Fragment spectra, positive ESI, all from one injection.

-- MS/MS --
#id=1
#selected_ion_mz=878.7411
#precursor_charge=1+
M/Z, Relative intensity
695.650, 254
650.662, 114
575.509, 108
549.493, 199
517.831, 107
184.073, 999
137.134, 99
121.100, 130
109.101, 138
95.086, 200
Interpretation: By mass alone: 109.101 C8H13+, 95.086 C7H11+. Formula: undetermined. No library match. Eluted at 3912 s.

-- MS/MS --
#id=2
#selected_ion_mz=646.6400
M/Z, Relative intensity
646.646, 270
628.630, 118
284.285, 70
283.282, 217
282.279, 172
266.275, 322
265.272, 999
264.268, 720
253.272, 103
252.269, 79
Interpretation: Best ion formula, uncertain: C43H82NO2+. The selected precursor is its M+2 isotope peak. Eluted at 3913 s.

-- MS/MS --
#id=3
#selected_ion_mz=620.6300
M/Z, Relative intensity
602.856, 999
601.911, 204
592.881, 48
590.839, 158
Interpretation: Likely inorganic or metal-containing ion. A better scan would help confirm this. Eluted at 3914 s.

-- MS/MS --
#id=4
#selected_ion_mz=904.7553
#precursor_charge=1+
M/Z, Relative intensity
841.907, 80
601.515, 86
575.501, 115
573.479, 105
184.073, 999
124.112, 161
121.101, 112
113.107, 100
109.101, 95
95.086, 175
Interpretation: By mass alone: 124.112 C8H14N+, 113.107 C6H13N2+, 109.101 C8H13+, 95.086 C7H11+. Formula: undetermined. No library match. Eluted at 3915 s.

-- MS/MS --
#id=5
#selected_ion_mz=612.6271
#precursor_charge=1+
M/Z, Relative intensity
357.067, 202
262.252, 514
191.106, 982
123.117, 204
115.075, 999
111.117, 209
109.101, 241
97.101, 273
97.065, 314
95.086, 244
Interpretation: Formula candidates: C39H82NO3+ (84% of fragment height). The first would be C39H81NO3 as [M+H]+. If C39H82NO3+: main product ions: 262.252 C18H32N+, 123.117 C9H15+, 115.075 C6H11O2+, 111.117 C8H15+, 109.101 C8H13+, 97.101 C7H13+, 97.065 C6H9O+, 95.086 C7H11+. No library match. Eluted at 3917 s.

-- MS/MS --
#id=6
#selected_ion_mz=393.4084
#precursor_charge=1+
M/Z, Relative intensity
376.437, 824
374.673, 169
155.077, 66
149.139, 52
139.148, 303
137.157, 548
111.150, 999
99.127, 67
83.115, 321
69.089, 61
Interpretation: Composition C27H53O+; not identified further. A better scan would help confirm this. Some main peaks are unassigned, so the spectrum may be mixed. Eluted at 3924 s.

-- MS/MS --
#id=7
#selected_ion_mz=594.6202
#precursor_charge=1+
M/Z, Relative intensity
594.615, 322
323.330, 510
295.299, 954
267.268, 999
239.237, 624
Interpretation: Likely inorganic or metal-containing ion. A better scan would help confirm this. Eluted at 3930 s.

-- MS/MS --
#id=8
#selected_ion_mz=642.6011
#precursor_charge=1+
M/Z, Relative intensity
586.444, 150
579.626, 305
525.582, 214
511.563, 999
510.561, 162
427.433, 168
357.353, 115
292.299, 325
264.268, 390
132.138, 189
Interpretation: Best ion formula, uncertain: C39H80NO5+. Eluted at 3936 s.

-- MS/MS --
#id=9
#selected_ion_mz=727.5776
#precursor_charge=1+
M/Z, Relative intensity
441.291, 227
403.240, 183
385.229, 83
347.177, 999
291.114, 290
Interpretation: Formula candidates: C46H80O4P+ (97% of fragment height). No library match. Eluted at 3940 s.

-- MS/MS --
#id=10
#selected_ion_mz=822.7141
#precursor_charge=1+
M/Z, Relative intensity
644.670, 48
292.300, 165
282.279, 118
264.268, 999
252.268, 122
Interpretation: Tentatively the lipid HexCer 44:1;O2 (C50H97NO8, [M+H-H2O]+). Eluted at 3941 s.
Fragment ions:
  m/z 252.268 C17H34N+
  m/z 264.268 C18H34N+
  m/z 282.279 C18H36NO+
  m/z 292.300 C20H38N+
  m/z 644.670 C44H86NO+

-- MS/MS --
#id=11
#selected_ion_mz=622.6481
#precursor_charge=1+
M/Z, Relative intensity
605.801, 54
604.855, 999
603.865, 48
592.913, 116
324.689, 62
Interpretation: Best ion formula, uncertain: C41H84NO2+. Eluted at 3946 s.

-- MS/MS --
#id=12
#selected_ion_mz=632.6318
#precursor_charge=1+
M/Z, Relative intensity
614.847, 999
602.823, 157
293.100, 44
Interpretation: Composition C42H82NO2+; not identified further. A better scan would help confirm this. Some main peaks are unassigned, so the spectrum may be mixed. Eluted at 3952 s.

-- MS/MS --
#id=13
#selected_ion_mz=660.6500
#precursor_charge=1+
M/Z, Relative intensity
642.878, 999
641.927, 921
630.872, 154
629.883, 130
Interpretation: Likely inorganic or metal-containing ion. Eluted at 3953 s.

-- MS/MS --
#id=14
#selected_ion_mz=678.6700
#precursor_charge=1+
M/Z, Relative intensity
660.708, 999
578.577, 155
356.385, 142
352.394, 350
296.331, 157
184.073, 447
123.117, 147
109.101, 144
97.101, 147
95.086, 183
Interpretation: By mass alone: 123.117 C9H15+, 109.101 C8H13+, 97.101 C7H13+, 95.086 C7H11+. Formula: undetermined. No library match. Eluted at 3953 s.

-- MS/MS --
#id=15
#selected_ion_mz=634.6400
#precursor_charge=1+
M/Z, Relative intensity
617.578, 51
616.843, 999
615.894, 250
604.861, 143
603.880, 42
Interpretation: Best ion formula, uncertain: C42H82NO2+. The selected precursor is its M+2 isotope peak. Eluted at 3958 s.

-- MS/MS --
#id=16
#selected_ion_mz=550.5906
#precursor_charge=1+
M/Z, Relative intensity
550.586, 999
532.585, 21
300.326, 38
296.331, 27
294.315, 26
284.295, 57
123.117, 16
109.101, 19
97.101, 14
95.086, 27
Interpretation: Formula candidates: C37H76NO+ (100% of fragment height). The first would be C37H75NO as [M+H]+. If C37H76NO+: assigned ions: 532.585 C37H74N+, 300.326 C19H42NO+, 296.331 C20H42N+, 294.315 C20H40N+, 284.295 C18H38NO+, 123.117 C9H15+, 109.101 C8H13+, 97.101 C7H13+, 95.086 C7H11+. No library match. Eluted at 3962 s.

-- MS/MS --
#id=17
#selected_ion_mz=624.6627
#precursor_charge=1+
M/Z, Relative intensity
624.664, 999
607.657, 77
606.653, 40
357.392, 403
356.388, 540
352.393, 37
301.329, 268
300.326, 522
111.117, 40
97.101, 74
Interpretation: By mass alone: 111.117 C8H15+, 97.101 C7H13+. Formula: undetermined. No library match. Eluted at 3964 s.

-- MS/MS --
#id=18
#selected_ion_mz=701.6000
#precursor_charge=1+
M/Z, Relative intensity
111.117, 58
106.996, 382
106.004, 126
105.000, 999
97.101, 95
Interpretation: By mass alone: 111.117 C8H15+, 97.101 C7H13+. Formula: undetermined. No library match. Eluted at 3970 s.

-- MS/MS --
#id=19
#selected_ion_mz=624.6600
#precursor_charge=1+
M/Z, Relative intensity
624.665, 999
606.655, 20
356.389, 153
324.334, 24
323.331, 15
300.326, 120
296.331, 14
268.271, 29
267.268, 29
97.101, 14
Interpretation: By mass alone: 97.101 C7H13+. Formula candidates: C41H86NO2+ (80% of fragment height). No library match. Eluted at 3970 s.

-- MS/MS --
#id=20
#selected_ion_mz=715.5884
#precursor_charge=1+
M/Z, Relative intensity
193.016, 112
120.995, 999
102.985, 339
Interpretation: Formula candidates: C42H83O6S+ (100% of fragment height). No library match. Eluted at 3971 s.

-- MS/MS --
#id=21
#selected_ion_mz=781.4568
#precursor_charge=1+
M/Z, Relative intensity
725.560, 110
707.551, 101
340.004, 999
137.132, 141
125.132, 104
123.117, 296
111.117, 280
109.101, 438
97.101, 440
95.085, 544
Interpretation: By mass alone: 137.132 C10H17+, 125.132 C9H17+, 123.117 C9H15+, 111.117 C8H15+, 109.101 C8H13+, 97.101 C7H13+, 95.085 C7H11+. Formula: undetermined. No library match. Eluted at 3973 s.

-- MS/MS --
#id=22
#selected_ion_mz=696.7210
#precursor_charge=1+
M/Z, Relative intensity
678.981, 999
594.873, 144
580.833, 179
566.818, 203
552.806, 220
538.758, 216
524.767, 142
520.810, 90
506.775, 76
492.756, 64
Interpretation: Likely inorganic or metal-containing ion. A better scan would help confirm this. Eluted at 3974 s.

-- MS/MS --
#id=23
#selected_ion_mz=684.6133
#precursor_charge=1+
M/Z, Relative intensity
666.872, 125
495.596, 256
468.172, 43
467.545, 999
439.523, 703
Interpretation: Composition C41H82NO6+; not identified further. A better scan would help confirm this. Eluted at 3979 s.

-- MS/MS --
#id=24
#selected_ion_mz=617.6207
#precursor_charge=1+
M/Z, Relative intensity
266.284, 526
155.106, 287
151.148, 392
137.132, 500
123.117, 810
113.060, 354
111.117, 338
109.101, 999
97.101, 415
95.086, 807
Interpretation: Formula candidates: C42H81O2+ (83% of fragment height). If C42H81O2+: fragments: 155.106 C9H15O2+, 151.148 C11H19+, 137.132 C10H17+, 123.117 C9H15+, 113.060 C6H9O2+, 111.117 C8H15+, 109.101 C8H13+, 97.101 C7H13+, 95.086 C7H11+. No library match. Eluted at 3984 s.

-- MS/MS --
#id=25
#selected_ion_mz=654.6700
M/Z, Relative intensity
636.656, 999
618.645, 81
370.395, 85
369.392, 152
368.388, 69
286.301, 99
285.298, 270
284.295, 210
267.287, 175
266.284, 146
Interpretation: Likely inorganic or metal-containing ion. A better scan would help confirm this. Eluted at 3988 s.

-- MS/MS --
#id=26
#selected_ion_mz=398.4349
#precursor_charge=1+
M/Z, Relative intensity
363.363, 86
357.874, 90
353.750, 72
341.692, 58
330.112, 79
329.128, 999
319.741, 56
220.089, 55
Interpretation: Composition C26H56NO+; not identified further. A better scan would help confirm this. Some main peaks are unassigned, so the spectrum may be mixed. Eluted at 3990 s.

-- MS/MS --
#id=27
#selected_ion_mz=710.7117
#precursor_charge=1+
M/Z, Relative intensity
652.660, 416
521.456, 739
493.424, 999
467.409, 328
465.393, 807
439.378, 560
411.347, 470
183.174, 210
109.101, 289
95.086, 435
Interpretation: By mass alone: 109.101 C8H13+, 95.086 C7H11+. Formula: undetermined. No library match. Eluted at 3990 s.

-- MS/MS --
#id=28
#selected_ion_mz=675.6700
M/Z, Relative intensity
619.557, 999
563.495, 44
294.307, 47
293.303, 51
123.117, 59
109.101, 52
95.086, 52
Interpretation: By mass alone: 123.117 C9H15+, 109.101 C8H13+, 95.086 C7H11+. Formula: undetermined. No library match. Eluted at 3997 s.

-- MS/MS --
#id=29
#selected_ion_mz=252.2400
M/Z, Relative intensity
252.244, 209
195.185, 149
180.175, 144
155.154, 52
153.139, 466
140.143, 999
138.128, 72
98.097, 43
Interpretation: Formula: undetermined. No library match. Eluted at 3997 s.

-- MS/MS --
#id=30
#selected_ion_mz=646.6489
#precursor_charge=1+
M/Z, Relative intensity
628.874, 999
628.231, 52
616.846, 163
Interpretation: Best ion formula, uncertain: C43H84NO2+. A better scan would help confirm this. Some main peaks are unassigned, so the spectrum may be mixed. Eluted at 4002 s.

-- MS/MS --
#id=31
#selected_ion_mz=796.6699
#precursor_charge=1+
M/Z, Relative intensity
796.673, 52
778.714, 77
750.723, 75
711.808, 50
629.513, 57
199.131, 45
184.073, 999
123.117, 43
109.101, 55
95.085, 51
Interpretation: By mass alone: 109.101 C8H13+, 95.085 C7H11+. Formula: undetermined. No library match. Eluted at 4009 s.

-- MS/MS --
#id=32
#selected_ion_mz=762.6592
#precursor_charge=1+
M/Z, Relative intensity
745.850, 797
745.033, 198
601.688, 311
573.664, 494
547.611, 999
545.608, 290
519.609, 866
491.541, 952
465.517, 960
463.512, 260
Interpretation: Composition C47H88NO6+; not identified further. A better scan would help confirm this. Eluted at 4021 s.

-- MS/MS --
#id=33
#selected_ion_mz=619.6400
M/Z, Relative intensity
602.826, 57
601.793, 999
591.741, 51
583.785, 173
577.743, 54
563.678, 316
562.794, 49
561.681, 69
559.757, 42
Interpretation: Composition C42H83O2+; not identified further. A better scan would help confirm this. Eluted at 4022 s.

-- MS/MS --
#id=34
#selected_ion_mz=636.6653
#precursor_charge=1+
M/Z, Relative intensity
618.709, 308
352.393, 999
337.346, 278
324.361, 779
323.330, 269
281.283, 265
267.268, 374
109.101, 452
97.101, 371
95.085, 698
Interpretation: Ion C42H86NO2+, likely [M+H]+ of C42H85NO2; structure open. Eluted at 4022 s.
Fragment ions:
  m/z 95.085 C7H11+
  m/z 97.101 C7H13+
  m/z 109.101 C8H13+
  m/z 267.268 C18H35O+
  m/z 281.283 C19H37O+
  m/z 323.330 C22H43O+
  m/z 324.361 C22H46N+
  m/z 337.346 C23H45O+
  m/z 352.393 C24H50N+

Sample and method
Organism: Homo sapiens
Mass spectrometer: LTQ Orbitrap Velos
Sample metadata: method: lipidomics LC-MS/MS positive mode, HSS T3 column, LTQ Orbitrap Velos; time: 48 h; material: primary human airway epithelial cells; treatment: icMERS-CoV infection
Data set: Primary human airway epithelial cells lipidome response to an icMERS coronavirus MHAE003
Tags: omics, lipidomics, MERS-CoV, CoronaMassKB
